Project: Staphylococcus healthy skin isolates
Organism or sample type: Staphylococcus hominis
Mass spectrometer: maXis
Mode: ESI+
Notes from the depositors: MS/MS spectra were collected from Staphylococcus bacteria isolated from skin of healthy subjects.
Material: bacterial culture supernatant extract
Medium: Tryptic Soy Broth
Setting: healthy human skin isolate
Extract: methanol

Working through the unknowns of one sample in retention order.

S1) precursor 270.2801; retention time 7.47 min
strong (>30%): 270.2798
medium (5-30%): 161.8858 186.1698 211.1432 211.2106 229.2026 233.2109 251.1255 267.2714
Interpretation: Best ion formula, uncertain: C17H36NO+. A better scan would help confirm this.

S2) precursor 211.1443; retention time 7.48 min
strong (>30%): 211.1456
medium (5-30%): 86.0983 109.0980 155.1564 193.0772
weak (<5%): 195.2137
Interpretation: Composition C11H19N2O2+; not identified further. A better scan would help confirm this.

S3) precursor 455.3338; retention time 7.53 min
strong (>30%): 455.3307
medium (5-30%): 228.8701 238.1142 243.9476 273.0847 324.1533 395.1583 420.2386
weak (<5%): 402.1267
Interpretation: Best ion formula, uncertain: C24H48NaO6+. Another ion of the same compound would help confirm this.

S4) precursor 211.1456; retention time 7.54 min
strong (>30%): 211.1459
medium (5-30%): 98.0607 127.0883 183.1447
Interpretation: Composition C11H19N2O2+; not identified further. A better scan would help confirm this.

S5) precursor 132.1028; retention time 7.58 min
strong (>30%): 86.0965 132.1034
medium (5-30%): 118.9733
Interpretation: Precursor loses CH2O2 to 86.0965. C6H14NO2+; most likely C6H13NO2 as [M+H]+. No structure assigned. A better scan would help confirm this. Confidence 0.82.
Chance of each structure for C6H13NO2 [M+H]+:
- Leucine, CC(C)CC(N)C(=O)O 45%
- Isoleucine, CCC(C)C(N)C(=O)O 7%
- none of these 48%

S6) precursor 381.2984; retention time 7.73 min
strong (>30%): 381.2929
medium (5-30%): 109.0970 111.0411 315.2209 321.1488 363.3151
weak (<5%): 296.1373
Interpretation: Composition C21H42NaO4+; not identified further. Another ion of the same compound would help confirm this.

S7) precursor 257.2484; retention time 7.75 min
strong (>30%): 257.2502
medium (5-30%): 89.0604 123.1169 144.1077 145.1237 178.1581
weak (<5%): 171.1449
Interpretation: Best ion formula, uncertain: C16H33O2+. A better scan would help confirm this. Confidence 0.86.

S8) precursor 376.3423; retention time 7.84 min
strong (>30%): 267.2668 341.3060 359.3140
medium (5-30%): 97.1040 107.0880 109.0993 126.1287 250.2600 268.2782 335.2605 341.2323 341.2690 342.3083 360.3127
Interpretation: Precursor loses NH3 to 359.3140, H2O + NH3 to 341.3060. Tentatively the lipid MG 18:0 (C21H42O4, [M+NH4]+). Confidence 0.63.

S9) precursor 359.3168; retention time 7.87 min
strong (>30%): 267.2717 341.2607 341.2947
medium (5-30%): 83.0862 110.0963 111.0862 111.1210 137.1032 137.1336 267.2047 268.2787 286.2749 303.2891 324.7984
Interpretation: Composition C21H43O4+; not identified further. A better scan would help confirm this. Much of the strong signal is not assigned to this ion.

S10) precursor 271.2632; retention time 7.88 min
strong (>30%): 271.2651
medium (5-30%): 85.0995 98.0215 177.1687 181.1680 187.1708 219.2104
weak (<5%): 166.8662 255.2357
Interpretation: Best ion formula, uncertain: C17H35O2+. A better scan would help confirm this.

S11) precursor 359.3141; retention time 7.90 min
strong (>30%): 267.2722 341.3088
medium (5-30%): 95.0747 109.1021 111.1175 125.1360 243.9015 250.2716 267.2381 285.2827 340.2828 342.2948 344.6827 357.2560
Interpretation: Best ion formula, uncertain: C21H43O4+. Much of the strong signal is not assigned to this ion.

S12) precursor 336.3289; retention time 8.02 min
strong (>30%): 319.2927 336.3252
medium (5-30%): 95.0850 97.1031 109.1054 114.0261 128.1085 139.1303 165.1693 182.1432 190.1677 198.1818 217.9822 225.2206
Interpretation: Best ion formula, uncertain: C22H42NO+. A better scan would help confirm this. Much of the strong signal is not assigned to this ion.

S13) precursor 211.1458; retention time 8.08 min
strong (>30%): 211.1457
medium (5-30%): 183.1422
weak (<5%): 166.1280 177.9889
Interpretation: Composition C11H19N2O2+; not identified further. A better scan would help confirm this.

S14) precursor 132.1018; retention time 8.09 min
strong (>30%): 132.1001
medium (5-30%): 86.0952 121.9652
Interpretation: Composition C6H14NO2+; not identified further. A better scan would help confirm this.

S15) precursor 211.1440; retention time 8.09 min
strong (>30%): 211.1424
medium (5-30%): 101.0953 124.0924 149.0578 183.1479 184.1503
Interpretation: Precursor loses CO to 183.1479. C11H19N2O2+; most likely C11H18N2O2 as [M+H]+. No structure assigned. Confidence 0.78.
Chance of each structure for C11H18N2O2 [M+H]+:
- Cyclo(proline-leucine), CC(C)CC1NC(=O)C2CCCN2C1=O 11%
- none of these 89%

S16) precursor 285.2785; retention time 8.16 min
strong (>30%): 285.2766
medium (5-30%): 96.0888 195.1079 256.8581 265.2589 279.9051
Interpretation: Best ion formula, uncertain: C18H37O2+.

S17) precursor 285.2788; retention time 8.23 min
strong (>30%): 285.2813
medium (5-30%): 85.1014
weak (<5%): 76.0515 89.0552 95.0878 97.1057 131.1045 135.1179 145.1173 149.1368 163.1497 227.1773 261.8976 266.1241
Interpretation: C18H37O2+; most likely C18H36O2 as [M+H]+. No structure assigned.

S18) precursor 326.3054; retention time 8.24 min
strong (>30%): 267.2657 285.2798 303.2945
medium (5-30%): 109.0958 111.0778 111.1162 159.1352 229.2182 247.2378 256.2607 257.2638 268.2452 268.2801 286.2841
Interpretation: Composition C20H40NO2+; not identified further.

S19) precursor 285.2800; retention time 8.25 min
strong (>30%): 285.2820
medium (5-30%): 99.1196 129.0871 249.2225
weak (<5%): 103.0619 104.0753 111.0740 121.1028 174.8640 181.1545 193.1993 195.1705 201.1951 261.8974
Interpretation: Best ion formula, uncertain: C18H37O2+. A better scan would help confirm this.

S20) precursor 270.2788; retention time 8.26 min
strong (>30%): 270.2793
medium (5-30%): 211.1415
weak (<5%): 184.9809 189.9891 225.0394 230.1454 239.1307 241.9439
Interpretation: Best ion formula, uncertain: C17H36NO+. A better scan would help confirm this.

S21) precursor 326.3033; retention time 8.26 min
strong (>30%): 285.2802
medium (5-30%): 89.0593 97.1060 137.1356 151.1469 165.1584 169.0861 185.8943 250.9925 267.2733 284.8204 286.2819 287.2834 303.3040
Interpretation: Best ion formula, uncertain: C20H40NO2+.

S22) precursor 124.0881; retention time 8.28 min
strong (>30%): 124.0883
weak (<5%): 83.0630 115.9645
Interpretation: Best ion formula, uncertain: C6H10N3+. A better scan would help confirm this.

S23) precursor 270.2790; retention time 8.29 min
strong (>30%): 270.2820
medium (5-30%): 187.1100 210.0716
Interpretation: Best ion formula, uncertain: C17H36NO+. A better scan would help confirm this.

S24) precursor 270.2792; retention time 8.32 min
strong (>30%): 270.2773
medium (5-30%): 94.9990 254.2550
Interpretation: Best ion formula, uncertain: C17H36NO+. A better scan would help confirm this.

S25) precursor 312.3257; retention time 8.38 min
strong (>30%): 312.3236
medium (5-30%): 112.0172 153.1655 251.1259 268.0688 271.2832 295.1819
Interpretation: Best ion formula, uncertain: C20H42NO+. A better scan would help confirm this.

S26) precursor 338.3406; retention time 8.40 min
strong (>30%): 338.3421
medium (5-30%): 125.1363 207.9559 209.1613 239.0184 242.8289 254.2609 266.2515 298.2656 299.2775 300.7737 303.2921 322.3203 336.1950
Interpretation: Composition C22H44NO+; not identified further. A better scan would help confirm this.

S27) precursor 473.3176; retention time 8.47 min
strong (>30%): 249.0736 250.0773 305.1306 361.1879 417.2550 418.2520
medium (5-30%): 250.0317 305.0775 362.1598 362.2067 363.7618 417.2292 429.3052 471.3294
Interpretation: Precursor loses C4H8 to 417.2550. Composition C29H46O3P+; not identified further. A better scan would help confirm this. Much of the strong signal is not assigned to this ion.

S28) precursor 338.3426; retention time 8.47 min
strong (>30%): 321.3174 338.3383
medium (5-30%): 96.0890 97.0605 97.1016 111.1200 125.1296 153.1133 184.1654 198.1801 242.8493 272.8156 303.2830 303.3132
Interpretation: Precursor loses NH3 to 321.3174. Best ion formula, uncertain: C22H44NO+.

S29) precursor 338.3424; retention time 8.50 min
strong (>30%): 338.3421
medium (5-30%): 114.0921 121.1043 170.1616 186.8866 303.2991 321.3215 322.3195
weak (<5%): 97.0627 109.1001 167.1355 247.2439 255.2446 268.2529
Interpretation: Best ion formula, uncertain: C22H44NO+.
